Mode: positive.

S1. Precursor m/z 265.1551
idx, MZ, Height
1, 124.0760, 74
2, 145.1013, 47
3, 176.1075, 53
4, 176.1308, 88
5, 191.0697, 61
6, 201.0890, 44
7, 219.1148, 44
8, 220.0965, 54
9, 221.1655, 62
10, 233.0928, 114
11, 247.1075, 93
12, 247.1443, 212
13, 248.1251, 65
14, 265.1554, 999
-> Tentative composition C14H21N2O3+. Retention time: 207 s.
Peak assignments: m/z 265.1554 C14H21N2O3+ (precursor); m/z 247.1443 C14H19N2O2+ (H2O lost); m/z 221.1655 C13H21N2O+ (CO2 lost); m/z 220.0965 C12H14NO3+ (C2H7N lost); m/z 191.0697 C11H11O3+ (C3H10N2 lost); m/z 176.1308 C11H16N2+•; m/z 176.1075 C11H14NO+ (C3H7NO2 lost); m/z 145.1013 C11H13+; m/z 124.0760 C7H10NO+

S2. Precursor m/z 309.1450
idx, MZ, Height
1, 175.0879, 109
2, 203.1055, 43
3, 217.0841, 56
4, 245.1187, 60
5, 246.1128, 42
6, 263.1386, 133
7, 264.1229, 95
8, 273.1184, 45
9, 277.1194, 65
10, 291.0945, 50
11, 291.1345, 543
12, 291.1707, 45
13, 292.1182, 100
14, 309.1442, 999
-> Tentative composition C15H21N2O5+. Retention time: 210 s.
Peak assignments: m/z 309.1442 C15H21N2O5+ (precursor); m/z 292.1182 C15H18NO5+ (NH3 lost); m/z 291.1345 C15H19N2O4+ (H2O lost); m/z 277.1194 C14H17N2O4+ (CH4O lost); m/z 264.1229 C14H18NO4+ (CH3NO lost); m/z 263.1386 C14H19N2O3+ (CH2O2 lost); m/z 246.1128 C14H16NO3+ (CH5NO2 lost)

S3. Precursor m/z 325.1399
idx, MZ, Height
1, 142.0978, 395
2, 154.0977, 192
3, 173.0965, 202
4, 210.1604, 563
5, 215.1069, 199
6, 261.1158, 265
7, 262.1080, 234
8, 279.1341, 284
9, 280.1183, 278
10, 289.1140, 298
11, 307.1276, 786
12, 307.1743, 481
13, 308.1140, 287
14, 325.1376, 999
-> Mass differences fit NH3 to 308.1140, CH3NO to 280.1183, CH2O2 to 279.1341. By mass alone: 154.0977 C7H12N3O+, 142.0978 C6H12N3O+. Formula: undetermined. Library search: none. Retention time: 208 s.

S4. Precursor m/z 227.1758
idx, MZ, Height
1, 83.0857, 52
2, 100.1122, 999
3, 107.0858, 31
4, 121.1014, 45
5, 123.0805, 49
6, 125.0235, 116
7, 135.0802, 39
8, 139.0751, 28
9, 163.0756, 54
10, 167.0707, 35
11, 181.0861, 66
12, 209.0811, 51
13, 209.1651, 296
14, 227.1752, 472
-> Ion C12H23N2O2+, likely [M+H]+ of C12H22N2O2; structure open. Retention time: 209 s.
Peak assignments: m/z 227.1752 C12H23N2O2+ (precursor); m/z 209.1651 C12H21N2O+ (H2O lost); m/z 121.1014 C9H13+; m/z 100.1122 C6H14N+; m/z 83.0857 C6H11+

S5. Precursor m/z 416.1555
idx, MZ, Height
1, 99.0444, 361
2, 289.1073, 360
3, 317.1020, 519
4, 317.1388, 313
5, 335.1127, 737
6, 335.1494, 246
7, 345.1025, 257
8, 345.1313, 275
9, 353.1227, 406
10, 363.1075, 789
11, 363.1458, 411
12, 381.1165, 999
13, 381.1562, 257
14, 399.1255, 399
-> Ion C18H26NO10+, likely [M+NH4]+ of C18H22O10; structure open. Retention time: 210 s.
Peak assignments: m/z 363.1075 C18H19O8+ (2 H2O + NH3 lost); m/z 353.1227 C17H21O8+ (CH5NO2 lost); m/z 335.1127 C17H19O7+ (CH7NO3 lost); m/z 317.1020 C17H17O6+ (CH9NO4 lost); m/z 289.1073 C16H17O5+; m/z 99.0444 C5H7O2+

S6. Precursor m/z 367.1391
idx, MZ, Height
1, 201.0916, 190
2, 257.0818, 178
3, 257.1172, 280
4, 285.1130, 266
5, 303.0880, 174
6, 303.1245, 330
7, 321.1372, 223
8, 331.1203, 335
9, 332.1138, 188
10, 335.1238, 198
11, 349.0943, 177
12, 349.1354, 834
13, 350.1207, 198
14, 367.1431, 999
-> Formula: undetermined. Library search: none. Retention time: 209 s.

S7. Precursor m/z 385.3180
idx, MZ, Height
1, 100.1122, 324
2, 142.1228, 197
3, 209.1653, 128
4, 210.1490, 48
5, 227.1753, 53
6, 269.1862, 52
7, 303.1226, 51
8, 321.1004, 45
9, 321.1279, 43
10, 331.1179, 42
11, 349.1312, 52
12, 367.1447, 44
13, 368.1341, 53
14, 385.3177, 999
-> Tentative composition C20H41N4O3+. Retention time: 209 s.
Peak assignments: m/z 385.3177 C20H41N4O3+ (precursor); m/z 269.1862 C14H25N2O3+; m/z 227.1753 C12H23N2O2+; m/z 210.1490 C12H20NO2+; m/z 209.1653 C12H21N2O+; m/z 142.1228 C8H16NO+; m/z 100.1122 C6H14N+

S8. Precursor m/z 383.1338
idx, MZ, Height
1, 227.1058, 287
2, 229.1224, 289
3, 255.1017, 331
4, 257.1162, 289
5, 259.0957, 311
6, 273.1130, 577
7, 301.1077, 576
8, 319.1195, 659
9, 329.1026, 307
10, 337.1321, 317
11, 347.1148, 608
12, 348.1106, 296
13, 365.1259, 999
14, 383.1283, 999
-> Mass differences fit 3 H2O to 329.1026. Formula: undetermined. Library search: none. Retention time: 212 s.

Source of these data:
Source given for the study: environmental samples
Instrument: Q Exactive
This injection: material: seawater dissolved organic matter extract; setting: dark incubation experiment; extract: PPL solid-phase extraction, methanol eluate
Title: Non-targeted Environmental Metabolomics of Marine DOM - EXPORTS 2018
